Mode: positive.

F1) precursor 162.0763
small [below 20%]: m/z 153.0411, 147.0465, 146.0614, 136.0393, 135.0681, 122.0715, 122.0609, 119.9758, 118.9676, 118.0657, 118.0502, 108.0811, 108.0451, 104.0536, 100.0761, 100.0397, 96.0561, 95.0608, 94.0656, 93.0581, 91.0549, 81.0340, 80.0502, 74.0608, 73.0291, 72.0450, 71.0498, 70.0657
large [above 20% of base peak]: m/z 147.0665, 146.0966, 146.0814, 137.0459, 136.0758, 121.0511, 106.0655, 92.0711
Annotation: Ion formula C6H12NO4+; adduct and structure open. A better scan would help confirm this. Much of the strong signal is not assigned to this ion. Eluted at 165 s.

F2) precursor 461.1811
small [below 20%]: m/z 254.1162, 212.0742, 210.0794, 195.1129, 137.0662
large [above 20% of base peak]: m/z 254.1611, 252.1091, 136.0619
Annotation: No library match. Tentative formulas, best first: C17H29N6O7S+, score 0.24. Small ions: 136.0619 C5H6N5+. Eluted at 164 s.

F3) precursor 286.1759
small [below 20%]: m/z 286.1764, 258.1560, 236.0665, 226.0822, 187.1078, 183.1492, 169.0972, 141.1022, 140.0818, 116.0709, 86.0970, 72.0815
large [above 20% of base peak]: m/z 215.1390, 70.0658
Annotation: Tentatively Ala-Pro-Val, CC(N)C(=O)N1CCCC1C(=O)NC(C(=O)O)C(C)C or a related isomer (C13H23N3O4, [M+H]+). (p = 0.62). Eluted at 180 s.
Peak formulas, by exact mass: 70.0658: C4H8N+ | 72.0815: C4H10N+ | 86.0970: C5H12N+ | 116.0709: C5H10NO2+ loss of C8H14N2O2 | 140.0818: C6H10N3O+ loss of C7H14O3 | 141.1022: C7H13N2O+ loss of C6H11NO3 | 169.0972: C8H13N2O2+ loss of C5H11NO2 | 183.1492: C10H19N2O+ loss of C3H5NO3 | 187.1078: C8H15N2O3+ loss of C5H9NO | 215.1390: C10H19N2O3+ loss of C3H5NO | 286.1764: C13H24N3O4+ (precursor)
Possible structures for C13H23N3O4 [M+H]+ (probability): Ala-Pro-Val, CC(N)C(=O)N1CCCC1C(=O)NC(C(=O)O)C(C)C (62%) | none of these (38%)

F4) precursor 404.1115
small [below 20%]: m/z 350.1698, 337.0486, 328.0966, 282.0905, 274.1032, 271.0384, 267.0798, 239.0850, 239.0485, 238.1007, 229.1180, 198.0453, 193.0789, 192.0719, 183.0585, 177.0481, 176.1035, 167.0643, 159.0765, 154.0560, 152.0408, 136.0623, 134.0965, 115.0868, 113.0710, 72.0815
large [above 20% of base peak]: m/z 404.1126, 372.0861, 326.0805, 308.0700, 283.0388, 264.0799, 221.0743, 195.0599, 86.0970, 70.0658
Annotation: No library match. No confident formula. Losses from the precursor: CH4O to 372.0861. Small ions: 159.0765 C6H11N2O3+, 136.0623 C5H6N5+, 134.0965 C9H12N+, 115.0868 C5H11N2O+, 113.0710 C5H9N2O+, 86.0970 C5H12N+. Eluted at 178 s.

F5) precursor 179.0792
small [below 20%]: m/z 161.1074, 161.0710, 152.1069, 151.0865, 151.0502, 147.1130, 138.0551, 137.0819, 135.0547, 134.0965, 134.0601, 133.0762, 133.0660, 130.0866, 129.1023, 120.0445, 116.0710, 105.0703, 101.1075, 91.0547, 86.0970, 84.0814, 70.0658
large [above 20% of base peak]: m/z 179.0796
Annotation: C7H12N2NaO2+; most likely C7H12N2O2 as [M+Na]+. No structure assigned. Another ion of the same compound would help confirm this. (p = 0.70). Eluted at 175 s.
Peak formulas, by exact mass: 70.0658: C4H8N+ loss of C3H4NNaO2 | 84.0814: C5H10N+ loss of C2H2NNaO2 | 86.0970: C5H12N+ loss of C2NNaO2 | 91.0547: C7H7+ loss of H5N2NaO2 | 116.0710: C5H10NO2+ loss of C2H2NNa | 120.0445: C7H6NO+ loss of H6NNaO | 130.0866: C6H12NO2+ loss of CNNa | 138.0551: C7H8NO2+ loss of H4NNa | 179.0796: C7H12N2NaO2+ (precursor)

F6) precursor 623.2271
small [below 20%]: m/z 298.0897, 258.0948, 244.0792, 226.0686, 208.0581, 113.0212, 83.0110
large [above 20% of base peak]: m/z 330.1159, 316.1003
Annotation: Best ion formula, uncertain: C23H40N2NaO16+. (p = 0.57). Eluted at 176 s.
Peak formulas, by exact mass: 83.0110: C2H4NaO2+ | 113.0212: C3H6NaO3+ | 208.0581: C8H11NNaO4+ | 226.0686: C8H13NNaO5+ | 244.0792: C8H15NNaO6+ | 258.0948: C9H17NNaO6+ | 298.0897: C11H17NNaO7+ | 316.1003: C11H19NNaO8+ | 330.1159: C12H21NNaO8+

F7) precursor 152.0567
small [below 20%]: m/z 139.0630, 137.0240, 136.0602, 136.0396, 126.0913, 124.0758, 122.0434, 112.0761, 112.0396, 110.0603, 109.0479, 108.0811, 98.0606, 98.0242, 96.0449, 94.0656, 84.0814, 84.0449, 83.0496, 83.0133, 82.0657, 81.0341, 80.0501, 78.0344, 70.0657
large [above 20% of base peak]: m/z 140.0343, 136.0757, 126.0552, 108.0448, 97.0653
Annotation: Best ion formula, uncertain: C5H6N5O+. A better scan would help confirm this. Much of the strong signal is not assigned to this ion. Eluted at 163 s.

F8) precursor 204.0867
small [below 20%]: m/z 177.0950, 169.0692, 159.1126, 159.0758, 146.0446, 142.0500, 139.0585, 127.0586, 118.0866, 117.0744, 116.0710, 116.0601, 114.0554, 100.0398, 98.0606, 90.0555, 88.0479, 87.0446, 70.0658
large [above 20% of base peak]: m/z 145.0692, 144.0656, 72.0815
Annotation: C8H14NO5+; most likely C8H13NO5 as [M+H]+. No structure assigned. Much of the strong signal is not assigned to this ion. Eluted at 161 s.

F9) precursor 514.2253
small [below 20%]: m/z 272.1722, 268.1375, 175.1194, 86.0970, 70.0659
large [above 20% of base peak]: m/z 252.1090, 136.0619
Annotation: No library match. No confident formula. Small ions: 136.0619 C5H6N5+, 86.0970 C5H12N+. Eluted at 165 s.

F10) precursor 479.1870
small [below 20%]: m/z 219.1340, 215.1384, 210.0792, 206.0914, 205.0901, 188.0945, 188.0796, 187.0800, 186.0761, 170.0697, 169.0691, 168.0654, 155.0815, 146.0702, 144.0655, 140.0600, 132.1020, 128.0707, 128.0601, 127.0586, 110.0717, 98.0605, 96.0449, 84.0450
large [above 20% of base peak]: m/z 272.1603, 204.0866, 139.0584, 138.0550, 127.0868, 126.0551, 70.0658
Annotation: [M+H-H2O]+ of C19H32N2O13; probably (NAG)(NAM)-None, CC(=O)NC1C(OC2C(CO)OC(O)C(NC(C)=O)C2OC(C)C(=O)O)OC(CO)C(O)C1O or a near isomer. Class: Organooxygen compounds. (p = 0.75). Eluted at 179 s.
Peak formulas, by exact mass: 70.0658: C4H8N+ | 84.0450: C4H6NO+ | 96.0449: C5H6NO+ | 98.0605: C5H8NO+ | 126.0551: C6H8NO2+ | 127.0868: C6H11N2O+ | 128.0707: C6H10NO2+ | 132.1020: C6H14NO2+ | 138.0550: C7H8NO2+ | 144.0655: C6H10NO3+ | 155.0815: C7H11N2O2+ | 168.0654: C8H10NO3+ | 186.0761: C8H12NO4+ | 204.0866: C8H14NO5+ | 210.0792: C13H10N2O+• | 215.1384: C10H19N2O3+ | 219.1340: C9H19N2O4+
Possible structures (probability): (NAG)(NAM)-None, CC(=O)NC1C(OC2C(CO)OC(O)C(NC(C)=O)C2OC(C)C(=O)O)OC(CO)C(O)C1O as [M+H-H2O]+ (12%) | (NAG)(anNAM)-None, CC(=O)NC1C(OC2C3COC(O3)C(NC(C)=O)C2OC(C)C(=O)O)OC(CO)C(O)C1O as [M+H]+ (4%) | none of these (84%)

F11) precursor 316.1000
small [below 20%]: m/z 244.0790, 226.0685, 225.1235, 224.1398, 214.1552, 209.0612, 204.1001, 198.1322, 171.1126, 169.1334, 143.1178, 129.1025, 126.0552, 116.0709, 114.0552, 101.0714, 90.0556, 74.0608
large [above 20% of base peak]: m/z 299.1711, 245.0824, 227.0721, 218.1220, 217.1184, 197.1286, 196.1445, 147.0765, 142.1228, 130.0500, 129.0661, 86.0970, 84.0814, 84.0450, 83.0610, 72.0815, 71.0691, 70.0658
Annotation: Ion formula C11H19NNaO8+; adduct and structure open. Another ion of the same compound would help confirm this. Eluted at 177 s.

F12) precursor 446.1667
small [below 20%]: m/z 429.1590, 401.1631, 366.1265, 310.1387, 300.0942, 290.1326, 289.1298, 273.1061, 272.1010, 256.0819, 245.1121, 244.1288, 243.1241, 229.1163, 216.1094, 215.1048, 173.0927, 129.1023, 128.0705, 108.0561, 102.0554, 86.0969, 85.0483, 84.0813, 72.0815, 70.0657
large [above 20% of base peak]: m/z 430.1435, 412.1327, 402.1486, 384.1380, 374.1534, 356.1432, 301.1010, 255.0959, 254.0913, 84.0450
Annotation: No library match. No confident formula. Small ions: 173.0927 C7H13N2O3+, 129.1023 C6H13N2O+, 128.0705 C6H10NO2+, 108.0561 C5H6N3+, 102.0554 C4H8NO2+, 86.0969 C5H12N+, 84.0813 C5H10N+, 84.0450 C4H6NO+. Eluted at 181 s.

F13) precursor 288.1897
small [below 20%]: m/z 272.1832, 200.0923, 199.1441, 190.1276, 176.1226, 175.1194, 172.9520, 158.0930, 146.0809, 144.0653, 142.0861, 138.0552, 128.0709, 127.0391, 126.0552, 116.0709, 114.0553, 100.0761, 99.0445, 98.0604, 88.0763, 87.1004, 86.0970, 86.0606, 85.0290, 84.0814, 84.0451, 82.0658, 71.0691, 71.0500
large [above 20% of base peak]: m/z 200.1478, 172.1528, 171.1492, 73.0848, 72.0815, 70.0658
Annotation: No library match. No confident formula. Small ions: 146.0809 C6H12NO3+, 86.0970 C5H12N+, 86.0606 C4H8NO+, 84.0814 C5H10N+. Eluted at 171 s.

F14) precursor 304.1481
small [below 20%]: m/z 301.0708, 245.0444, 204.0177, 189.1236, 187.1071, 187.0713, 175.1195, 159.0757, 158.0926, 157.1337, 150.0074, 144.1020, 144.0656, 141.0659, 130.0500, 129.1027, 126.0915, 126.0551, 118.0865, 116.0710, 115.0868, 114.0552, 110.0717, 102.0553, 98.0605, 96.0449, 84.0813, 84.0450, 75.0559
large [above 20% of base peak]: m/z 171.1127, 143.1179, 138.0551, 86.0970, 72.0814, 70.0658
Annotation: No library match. No confident formula. Small ions: 144.1020 C7H14NO2+, 143.1179 C7H15N2O+, 126.0915 C7H12NO+, 118.0865 C5H12NO2+, 116.0710 C5H10NO2+, 110.0717 C5H8N3+, 102.0553 C4H8NO2+, 98.0605 C5H8NO+, 96.0449 C5H6NO+, 86.0970 C5H12N+, 84.0813 C5H10N+, 84.0450 C4H6NO+. Eluted at 169 s.

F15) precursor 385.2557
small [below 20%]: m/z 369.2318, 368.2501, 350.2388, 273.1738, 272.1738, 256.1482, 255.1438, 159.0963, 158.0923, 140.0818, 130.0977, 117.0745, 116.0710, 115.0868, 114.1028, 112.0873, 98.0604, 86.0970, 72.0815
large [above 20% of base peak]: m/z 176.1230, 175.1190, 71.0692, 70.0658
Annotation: [M+H]+ of C17H32N6O4; probably Ile-Pro-Arg, CCC(C)C(N)C(=O)N1CCCC1C(=O)NC(CCCN=C(N)N)C(=O)O or a near isomer. (p = 0.78). Eluted at 183 s.
Peak formulas, by exact mass: 70.0658: C4H8N+ | 72.0815: C4H10N+ | 86.0970: C5H12N+ | 98.0604: C5H8NO+ | 112.0873: C5H10N3+ | 114.1028: C5H12N3+ | 115.0868: C5H11N2O+ | 116.0710: C5H10NO2+ | 130.0977: C5H12N3O+ | 140.0818: C6H10N3O+ | 158.0923: C6H12N3O2+ | 175.1190: C6H15N4O2+

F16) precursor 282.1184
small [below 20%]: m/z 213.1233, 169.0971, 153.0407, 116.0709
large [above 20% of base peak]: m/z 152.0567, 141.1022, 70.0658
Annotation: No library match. No confident formula. Small ions: 169.0971 C8H13N2O2+, 141.1022 C7H13N2O+, 116.0709 C5H10NO2+. Eluted at 166 s.

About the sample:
Source: Streptomyces clavuligerus
Acquired on: Q Exactive
Study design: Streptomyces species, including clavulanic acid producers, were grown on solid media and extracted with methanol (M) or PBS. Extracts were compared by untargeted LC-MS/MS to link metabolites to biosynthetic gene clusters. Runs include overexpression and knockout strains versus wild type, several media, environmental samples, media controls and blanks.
Extract: methanol
Genotype: nocE overexpression
Title: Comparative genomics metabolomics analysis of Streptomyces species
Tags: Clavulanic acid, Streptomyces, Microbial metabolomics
